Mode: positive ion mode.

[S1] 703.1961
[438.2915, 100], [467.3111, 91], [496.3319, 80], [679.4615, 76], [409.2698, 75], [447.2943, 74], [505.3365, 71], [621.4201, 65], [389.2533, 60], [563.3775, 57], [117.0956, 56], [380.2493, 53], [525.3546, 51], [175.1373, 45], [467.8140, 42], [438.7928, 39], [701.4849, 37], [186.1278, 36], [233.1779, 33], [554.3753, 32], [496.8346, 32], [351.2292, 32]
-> Candidate ion formulas, none certain: C36H42BrFKN2O4+ (57% of fragment height). Top candidate: [M+K]+ of C36H42BrFN2O4. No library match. Retention time: 11.4 min.

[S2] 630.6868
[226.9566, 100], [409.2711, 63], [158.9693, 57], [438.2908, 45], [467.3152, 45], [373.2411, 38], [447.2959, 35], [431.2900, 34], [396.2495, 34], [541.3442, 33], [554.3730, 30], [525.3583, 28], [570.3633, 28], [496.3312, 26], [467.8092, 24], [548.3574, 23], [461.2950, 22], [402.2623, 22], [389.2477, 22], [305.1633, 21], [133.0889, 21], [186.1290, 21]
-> Likely inorganic or metal-containing ion. A better scan would help confirm this. Estimated probability 0.51. Retention time: 11.7 min.

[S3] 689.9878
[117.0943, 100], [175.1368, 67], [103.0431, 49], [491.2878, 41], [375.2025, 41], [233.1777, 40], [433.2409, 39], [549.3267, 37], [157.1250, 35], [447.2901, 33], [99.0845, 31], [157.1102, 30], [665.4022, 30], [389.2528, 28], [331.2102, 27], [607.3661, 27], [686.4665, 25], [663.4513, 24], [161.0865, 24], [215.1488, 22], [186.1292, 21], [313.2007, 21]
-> No formula scored well. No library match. Retention time: 8.4 min.

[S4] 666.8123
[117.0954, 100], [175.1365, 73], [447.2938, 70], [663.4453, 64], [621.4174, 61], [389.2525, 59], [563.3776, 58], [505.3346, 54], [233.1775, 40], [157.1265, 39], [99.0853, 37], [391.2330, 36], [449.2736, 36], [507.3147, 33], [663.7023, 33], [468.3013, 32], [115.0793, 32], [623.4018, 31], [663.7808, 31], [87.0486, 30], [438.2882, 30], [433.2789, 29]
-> Likely inorganic or metal-containing ion. A better scan would help confirm this. Estimated probability 0.57. Retention time: 10.0 min.

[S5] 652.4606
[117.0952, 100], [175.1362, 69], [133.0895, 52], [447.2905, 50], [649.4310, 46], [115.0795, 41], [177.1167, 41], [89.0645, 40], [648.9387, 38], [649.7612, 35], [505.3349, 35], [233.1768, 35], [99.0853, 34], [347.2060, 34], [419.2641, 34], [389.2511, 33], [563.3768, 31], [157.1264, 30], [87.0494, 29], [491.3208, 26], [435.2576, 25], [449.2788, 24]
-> No formula scored well. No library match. Retention time: 9.4 min.

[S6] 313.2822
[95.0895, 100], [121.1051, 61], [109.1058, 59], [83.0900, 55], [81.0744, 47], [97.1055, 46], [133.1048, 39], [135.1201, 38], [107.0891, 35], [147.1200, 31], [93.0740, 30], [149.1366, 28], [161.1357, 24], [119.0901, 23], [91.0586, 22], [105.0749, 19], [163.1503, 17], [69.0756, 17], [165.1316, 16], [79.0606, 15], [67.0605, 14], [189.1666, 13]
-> No formula scored well. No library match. Retention time: 7.8 min.

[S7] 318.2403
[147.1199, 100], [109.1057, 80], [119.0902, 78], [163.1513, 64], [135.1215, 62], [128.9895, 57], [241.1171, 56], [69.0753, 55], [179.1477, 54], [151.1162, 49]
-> Best ion formula, uncertain: C18H33NNaO2+. Another ion of the same compound would help confirm this. Much of the strong signal is not assigned to this ion. Retention time: 6.8 min.

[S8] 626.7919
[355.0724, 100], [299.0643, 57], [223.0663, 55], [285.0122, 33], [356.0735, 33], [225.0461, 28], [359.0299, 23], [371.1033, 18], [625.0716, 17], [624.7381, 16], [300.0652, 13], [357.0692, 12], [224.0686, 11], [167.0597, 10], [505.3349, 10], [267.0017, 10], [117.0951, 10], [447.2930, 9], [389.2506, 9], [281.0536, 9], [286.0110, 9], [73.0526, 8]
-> Likely siloxane background ion. Estimated probability 0.95. Retention time: 9.1 min.

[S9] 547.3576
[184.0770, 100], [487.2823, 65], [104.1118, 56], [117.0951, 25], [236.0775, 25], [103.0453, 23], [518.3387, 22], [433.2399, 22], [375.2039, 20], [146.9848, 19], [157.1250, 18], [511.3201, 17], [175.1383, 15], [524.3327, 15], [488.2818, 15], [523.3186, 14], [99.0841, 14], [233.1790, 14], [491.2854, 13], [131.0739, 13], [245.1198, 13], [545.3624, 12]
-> Precursor loses C3H9N to 488.2818. No formula scored well. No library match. Retention time: 7.4 min.

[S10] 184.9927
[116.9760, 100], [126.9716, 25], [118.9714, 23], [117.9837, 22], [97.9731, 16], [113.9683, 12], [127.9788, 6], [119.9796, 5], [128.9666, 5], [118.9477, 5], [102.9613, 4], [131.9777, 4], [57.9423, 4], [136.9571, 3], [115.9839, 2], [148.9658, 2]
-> Likely inorganic or metal-containing ion. Estimated probability 0.80. Retention time: 12.4 min.

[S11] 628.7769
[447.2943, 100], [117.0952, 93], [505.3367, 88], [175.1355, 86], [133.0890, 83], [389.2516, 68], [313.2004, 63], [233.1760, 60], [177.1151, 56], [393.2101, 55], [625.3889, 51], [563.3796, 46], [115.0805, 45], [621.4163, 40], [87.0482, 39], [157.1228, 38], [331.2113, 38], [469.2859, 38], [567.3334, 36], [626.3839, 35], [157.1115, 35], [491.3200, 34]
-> Likely siloxane background ion. A better scan would help confirm this. Estimated probability 0.91. Retention time: 9.0 min.

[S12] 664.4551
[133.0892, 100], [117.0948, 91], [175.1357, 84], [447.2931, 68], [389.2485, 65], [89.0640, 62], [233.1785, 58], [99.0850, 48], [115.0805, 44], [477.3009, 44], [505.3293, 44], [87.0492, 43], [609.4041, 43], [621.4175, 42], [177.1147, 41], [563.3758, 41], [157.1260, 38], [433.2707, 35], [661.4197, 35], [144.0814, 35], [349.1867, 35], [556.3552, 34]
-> Best ion formula, uncertain: C30H66NO14+. This spectrum alone may not be enough to confirm it. Retention time: 9.2 min.

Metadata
Organism: Mus musculus
Mass spectrometer: impact
Study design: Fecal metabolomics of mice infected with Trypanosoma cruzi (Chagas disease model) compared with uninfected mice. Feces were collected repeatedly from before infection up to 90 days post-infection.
Infection phase: post
Method: LC-MS C18 positive ESI, maXis Impact
Material: feces
Extract: 50% methanol
Health: healthy
Latitude and longitude as deposited: 32.84 N, 117.26 W
Time: day 28 post-infection
Treatment: uninfected control
